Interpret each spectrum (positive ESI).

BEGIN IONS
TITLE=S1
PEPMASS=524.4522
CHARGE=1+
55.0545 12 C4H7+
57.0696 22 C4H9+
71.0856 16 C5H11+
83.0856 10 C6H11+
85.1009 15 C6H13+
89.0594 100
101.0958 40 C6H13O+
117.0906 15 C6H13O2+
133.0848 20
145.1222 40 C8H17O2+
189.1482 20 C10H21O3+
257.2455 8 C16H33O2+
339.2378 14 C16H35O7+
524.4504 28 C28H62NO7+ (precursor)
END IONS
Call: Tentatively CCCCCCCCCCCCOCCOCCOCCOCCOCCOCCOCCCC or a related isomer (C28H58O7, [M+NH4]+). Likely class: Organooxygen compounds. RT = 483 s.
Ranked candidates for C28H58O7 [M+NH4]+: CCCCCCCCCCCCOCCOCCOCCOCCOCCOCCOCCCC: 0.69 | not listed: 0.31

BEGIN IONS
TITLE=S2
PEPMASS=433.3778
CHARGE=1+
55.0543 2 C4H7+
57.0697 3 C4H9+
69.0691 2 C5H9+
71.0860 7 C5H11+
81.0684 2
85.1005 5 C6H13+
87.0440 3 C4H7O2+
89.0598 10
97.0984 3
107.0685 4
223.1769 2
248.1618 2
311.2991 3
433.3755 100 C27H49N2O2+ (precursor)
END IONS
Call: Tentative composition C27H49N2O2+. RT = 510 s

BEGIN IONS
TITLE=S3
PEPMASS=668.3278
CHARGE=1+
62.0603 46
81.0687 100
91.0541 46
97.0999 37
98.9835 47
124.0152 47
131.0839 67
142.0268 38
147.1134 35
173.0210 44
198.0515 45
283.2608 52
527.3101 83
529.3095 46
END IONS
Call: Fragments with one fitting formula: 91.0541 C7H7+, 62.0603 C2H8NO+. Often a marker: 91.0541 (benzyl or tropylium); isomers are possible. RT = 506 s

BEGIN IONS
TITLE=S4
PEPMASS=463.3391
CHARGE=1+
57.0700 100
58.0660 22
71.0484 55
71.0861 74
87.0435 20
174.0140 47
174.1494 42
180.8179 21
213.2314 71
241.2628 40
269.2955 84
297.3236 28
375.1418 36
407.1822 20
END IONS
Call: Fragments with one fitting formula: 87.0435 C4H7O2+, 57.0700 C4H9+. RT = 487 s

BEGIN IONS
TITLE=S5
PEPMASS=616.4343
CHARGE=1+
55.0540 27 C4H7+
57.0332 33 C3H5O+
69.0694 45 C5H9+
79.0546 26 C6H7+
81.0689 78 C6H9+
83.0858 65 C6H11+
95.0847 73 C7H11+
107.0860 27 C8H11+
109.1004 61 C8H13+
119.0844 27 C9H11+
121.1008 26 C9H13+
129.0533 100 C6H9O3+
133.0995 39
149.1338 31
END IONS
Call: Tentative composition C33H63NO7P+. Another ion of the same compound would help confirm this. RT = 481 s

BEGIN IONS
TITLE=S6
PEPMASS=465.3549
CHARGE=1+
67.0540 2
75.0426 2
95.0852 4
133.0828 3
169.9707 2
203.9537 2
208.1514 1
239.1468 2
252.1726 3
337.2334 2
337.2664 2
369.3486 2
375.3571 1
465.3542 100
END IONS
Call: Tentative composition C26H50NaO5+. RT = 497 s

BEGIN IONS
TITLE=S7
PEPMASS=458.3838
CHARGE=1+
55.0544 9 C4H7+
57.0703 14 C4H9+
67.0540 76 C5H7+
69.0699 83 C5H9+
70.0641 8
71.0497 19 C4H7O+
72.0913 9
77.0387 14 C6H5+
81.0709 26
83.0858 16 C6H11+
93.0697 8 C7H9+
109.0759 10
109.1004 100 C8H13+
110.1042 12
END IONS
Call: Tentative composition C26H52NO5+. RT = 487 s

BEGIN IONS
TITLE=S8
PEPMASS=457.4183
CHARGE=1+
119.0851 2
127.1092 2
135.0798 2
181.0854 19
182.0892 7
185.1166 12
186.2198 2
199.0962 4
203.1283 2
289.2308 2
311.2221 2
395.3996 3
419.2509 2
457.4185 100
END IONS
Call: Fragments with one fitting formula: 135.0798 C9H11O+, 119.0851 C9H11+. RT = 514 s

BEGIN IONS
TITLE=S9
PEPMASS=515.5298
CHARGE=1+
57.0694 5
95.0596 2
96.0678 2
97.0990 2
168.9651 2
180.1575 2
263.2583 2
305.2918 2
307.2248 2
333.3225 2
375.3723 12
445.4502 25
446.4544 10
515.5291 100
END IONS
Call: Fragments with one fitting formula: 95.0596 C5H7N2+, 57.0694 C4H9+. RT = 494 s

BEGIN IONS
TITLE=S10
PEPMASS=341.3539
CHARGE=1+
57.0703 28 C4H9+
71.0854 11 C5H11+
74.0965 11 C4H12N+
85.1010 8 C6H13+
130.1584 60 C8H20N+
158.1891 6 C10H24N+
186.2215 25 C12H28N+
187.2255 4
242.2832 6 C16H36N+
341.3522 100 C21H45N2O+ (precursor)
END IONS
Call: Tentative composition C21H45N2O+. RT = 488 s

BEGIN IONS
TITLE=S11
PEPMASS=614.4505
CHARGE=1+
71.0718 9
86.0963 21 C5H12N+
95.0845 21 C7H11+
104.1059 100 C5H14NO+
105.1102 10
120.9665 18
123.1152 10
146.9796 12
184.0734 20
188.1125 10
451.4127 15 C29H55O3+
555.3788 69
556.3822 19
571.3730 12
END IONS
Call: Likely the lipid LPC O-24:1 (C32H66NO6P, [M+Na]+). RT = 509 s

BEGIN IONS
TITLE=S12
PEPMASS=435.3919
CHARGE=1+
55.0545 28 C4H7+
57.0337 12 C3H5O+
57.0699 100 C4H9+
58.0724 7
69.0702 8 C5H9+
71.0854 38 C5H11+
85.0641 8 C5H9O+
87.0432 12 C4H7O2+
89.0596 59
95.0846 10 C7H11+
99.1166 9 C7H15+
137.1333 11
139.0397 9
183.0895 7
END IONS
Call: Ion C25H52N2NaO2+, likely [M+Na]+ of C25H52N2O2; structure open. Another ion of the same compound would help confirm this. RT = 499 s

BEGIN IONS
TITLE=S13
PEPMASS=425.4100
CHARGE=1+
55.0548 28 C4H7+
57.0345 20
57.0696 90 C4H9+
64.9769 12
67.0544 23 C5H7+
69.0702 39 C5H9+
71.0841 30
81.0691 100 C6H9+
85.1005 49 C6H13+
114.9846 12
158.1533 27 C9H20NO+
242.2790 17
261.1996 25
359.1542 15
END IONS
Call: Tentative composition C26H53N2O2+. A better scan would help confirm this. RT = 507 s

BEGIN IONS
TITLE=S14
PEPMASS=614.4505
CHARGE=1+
104.1064 24 C5H14NO+
129.0547 10 C6H9O3+
383.3667 8
475.4143 100 C31H55O3+
476.4168 31
555.3780 13 C29H57NaO6P+
556.3792 6
614.4523 21 C32H66NNaO6P+ (precursor)
END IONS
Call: Tentatively the lipid LPC O-24:1 (C32H66NO6P, [M+Na]+). RT = 480 s

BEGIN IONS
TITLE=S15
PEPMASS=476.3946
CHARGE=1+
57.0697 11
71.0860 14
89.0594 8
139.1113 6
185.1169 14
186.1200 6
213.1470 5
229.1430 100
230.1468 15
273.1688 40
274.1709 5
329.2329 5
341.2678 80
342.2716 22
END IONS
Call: Ion C26H54NO6+, likely [M+NH4]+ of C26H50O6; structure open. Much of the strong signal is not assigned to this ion. RT = 502 s

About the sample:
Source: Tunicata
Mass spectrometer: 6545 Q-TOF LC/MS
Study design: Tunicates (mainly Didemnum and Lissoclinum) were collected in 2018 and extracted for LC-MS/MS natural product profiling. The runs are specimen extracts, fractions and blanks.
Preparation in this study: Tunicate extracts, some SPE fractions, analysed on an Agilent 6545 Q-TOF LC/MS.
Material: tunicate
Method: Agilent 6545 Q-TOF LC/MS
Study: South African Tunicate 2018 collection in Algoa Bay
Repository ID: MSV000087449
